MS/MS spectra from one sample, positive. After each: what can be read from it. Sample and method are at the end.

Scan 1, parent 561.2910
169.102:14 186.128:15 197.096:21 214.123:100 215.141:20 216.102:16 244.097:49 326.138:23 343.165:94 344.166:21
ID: C23H41N6O10+; most likely C23H40N6O10 as [M+H]+. No structure assigned. This scan alone may not settle the call. Retention time: 2.5 min.
Peaks: 343.165 = C14H23N4O6+; 326.138 = C14H20N3O6+; 244.097 = C14H14NO3+; 216.102 = C13H14NO2+; 215.141 = C10H19N2O3+; 214.123 = C14H16NO+; 197.096 = C14H13O+; 186.128 = C13H16N+; 169.102 = C13H13+

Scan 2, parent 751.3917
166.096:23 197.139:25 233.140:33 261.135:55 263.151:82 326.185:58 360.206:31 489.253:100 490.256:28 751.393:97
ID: Tentative formulas, best first: C40H55N4O10+ (score 0.10, explains 97%). Retention time: 3.5 min.

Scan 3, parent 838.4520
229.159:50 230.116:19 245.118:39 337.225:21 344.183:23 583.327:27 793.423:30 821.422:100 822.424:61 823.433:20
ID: Mass differences fit NH3 to 821.422, CH3NO to 793.423. Retention time: 4.2 min.

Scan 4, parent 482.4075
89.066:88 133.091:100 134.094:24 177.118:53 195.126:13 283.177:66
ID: Ion formula C25H56NO7+; adduct and structure open. This scan alone may not settle the call. Some main peaks are unassigned, so the spectrum may be mixed. Retention time: 6.6 min.

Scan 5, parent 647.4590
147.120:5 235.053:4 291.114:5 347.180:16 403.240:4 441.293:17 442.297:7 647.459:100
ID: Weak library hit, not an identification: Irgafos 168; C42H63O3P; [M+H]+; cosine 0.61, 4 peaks. Retention time: 7.7 min.

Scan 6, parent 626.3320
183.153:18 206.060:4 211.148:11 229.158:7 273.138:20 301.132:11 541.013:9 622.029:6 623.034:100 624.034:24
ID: C31H44N7O7+; most likely C31H43N7O7 as [M+H]+. No structure assigned. Some main peaks are unassigned, so the spectrum may be mixed. Retention time: 4.5 min.

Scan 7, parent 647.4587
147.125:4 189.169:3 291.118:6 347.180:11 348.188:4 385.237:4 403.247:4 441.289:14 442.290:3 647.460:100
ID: [M+H]+ of C42H63O3P; best candidate, uncertain: Irgafos 168, CC(C)(C)c1ccc(OP(Oc2ccc(C(C)(C)C)cc2C(C)(C)C)Oc2ccc(C(C)(C)C)cc2C(C)(C)C)c(C(C)(C)C)c1. Retention time: 7.9 min.
Peaks: 647.460 = C42H64O3P+ (precursor); 291.118 = C23H15+
Chance of each structure for C42H63O3P [M+H]+: Irgafos 168, CC(C)(C)c1ccc(OP(Oc2ccc(C(C)(C)C)cc2C(C)(C)C)Oc2ccc(C(C)(C)C)cc2C(C)(C)C)c(C(C)(C)C)c1 (50%); tris(3,5-ditert-butylphenyl) phosphite, CC(C)(C)c1cc(OP(Oc2cc(C(C)(C)C)cc(C(C)(C)C)c2)Oc2cc(C(C)(C)C)cc(C(C)(C)C)c2)cc(C(C)(C)C)c1 (5%); tris(4-butyl-2-tert-butylphenyl) phosphite, CCCCc1ccc(OP(Oc2ccc(CCCC)cc2C(C)(C)C)Oc2ccc(CCCC)cc2C(C)(C)C)c(C(C)(C)C)c1 (5%); tris(2,5-ditert-butylphenyl) phosphite, CC(C)(C)c1ccc(C(C)(C)C)c(OP(Oc2cc(C(C)(C)C)ccc2C(C)(C)C)Oc2cc(C(C)(C)C)ccc2C(C)(C)C)c1 (4%); tris(2,6-ditert-butylphenyl) phosphite, CC(C)(C)c1cccc(C(C)(C)C)c1OP(Oc1c(C(C)(C)C)cccc1C(C)(C)C)Oc1c(C(C)(C)C)cccc1C(C)(C)C (3%); something else (33%)

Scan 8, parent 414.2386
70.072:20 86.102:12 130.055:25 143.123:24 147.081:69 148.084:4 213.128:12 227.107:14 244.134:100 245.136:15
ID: C18H32N5O6+; most likely C18H31N5O6 as [M+H]+. No structure assigned. Class: Polypeptides. This scan alone may not settle the call. Retention time: 2.6 min.
Peaks: 244.134 = C15H18NO2+ (loss of C3H14N4O4); 227.107 = C15H15O2+ (loss of C3H17N5O4); 213.128 = C15H17O+; 147.081 = C10H11O+
Chance of each structure for C18H31N5O6 [M+H]+: CCC(C)C(NC(=O)CN)C(=O)N1CCCC1C(=O)NC(CCC(N)=O)C(=O)O (in silico) (10%); CC(C)CC(NC(=O)CN)C(=O)N1CCCC1C(=O)NC(CCC(N)=O)C(=O)O (in silico) (4%); something else (86%)

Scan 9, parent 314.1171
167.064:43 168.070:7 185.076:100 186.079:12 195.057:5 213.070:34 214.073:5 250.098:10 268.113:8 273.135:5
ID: Ion formula probably C16H16N3O4+. This scan alone may not settle the call. Some main peaks are unassigned, so the spectrum may be mixed. Retention time: 4.3 min.

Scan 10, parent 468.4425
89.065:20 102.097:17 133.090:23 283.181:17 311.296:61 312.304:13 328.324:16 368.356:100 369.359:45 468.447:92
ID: [M+H]+ of C29H57NO3; a weak lead is CCCCCCCCCCCCCCCCCC(=O)OCCN1C(C)(C)CC(O)CC1(C)C or something close to it. Class: Fatty Acyls. Retention time: 6.3 min.
Peaks: 468.447 = C29H58NO3+ (precursor); 368.356 = C23H46NO2+ (loss of C6H12O); 328.324 = C20H42NO2+ (loss of C9H16O); 311.296 = C20H39O2+ (loss of C9H19NO)
Chance of each structure for C29H57NO3 [M+H]+: CCCCCCCCCCCCCCCCCC(=O)OCCN1C(C)(C)CC(O)CC1(C)C (60%); something else (40%)

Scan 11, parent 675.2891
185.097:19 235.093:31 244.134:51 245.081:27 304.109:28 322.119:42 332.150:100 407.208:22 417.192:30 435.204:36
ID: C27H43N6O14+; most likely C27H42N6O14 as [M+H]+. No structure assigned. Class: Polypeptides. This scan alone may not settle the call. Retention time: 2.6 min.
Peaks: 244.134 = C15H18NO2+; 185.097 = C13H13O+

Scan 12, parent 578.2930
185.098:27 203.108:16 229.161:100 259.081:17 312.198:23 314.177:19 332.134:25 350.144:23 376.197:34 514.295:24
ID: Ion formula probably C24H44N5O9S+. This scan alone may not settle the call. Retention time: 2.8 min.
Peaks: 350.144 = C14H24NO9+; 332.134 = C14H22NO8+

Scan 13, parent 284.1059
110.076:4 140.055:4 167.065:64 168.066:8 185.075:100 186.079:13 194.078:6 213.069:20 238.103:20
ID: Ion formula probably C15H14N3O3+. This scan alone may not settle the call. Some main peaks are unassigned, so the spectrum may be mixed. Retention time: 4.6 min.

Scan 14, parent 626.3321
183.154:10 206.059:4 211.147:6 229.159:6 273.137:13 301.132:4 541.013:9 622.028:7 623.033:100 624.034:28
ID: C31H44N7O7+; most likely C31H43N7O7 as [M+H]+. No structure assigned. Some main peaks are unassigned, so the spectrum may be mixed. Retention time: 4.5 min.

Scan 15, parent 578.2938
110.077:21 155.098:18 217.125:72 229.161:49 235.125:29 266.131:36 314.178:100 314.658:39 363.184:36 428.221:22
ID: Ion formula probably C24H44N5O9S+. This scan alone may not settle the call. Retention time: 2.8 min.
Peaks: 217.125 = C11H21O2S+

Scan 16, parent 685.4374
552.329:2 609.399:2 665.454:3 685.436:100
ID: Ion formula probably C42H63NaO4P+. Class: Organic phosphoric acids and derivatives. This ion alone may not settle the call. Retention time: 8.4 min.

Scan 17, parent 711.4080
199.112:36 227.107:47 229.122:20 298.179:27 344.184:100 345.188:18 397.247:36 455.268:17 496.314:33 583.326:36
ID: Tentative formulas, best first: C41H59O10+ (score 0.09, explains 93%). Retention time: 3.9 min.

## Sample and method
Species: Staphylococcus aureus
Acquired on: maXis
Preparation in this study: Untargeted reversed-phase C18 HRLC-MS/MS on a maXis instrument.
Sample metadata: method: RP-C18 untargeted LC-MS/MS, maXis; medium: RPMI
Dataset: UCSD U01 iARM Set01 COM01 RPMI Metabolomics Untargeted RP-C18
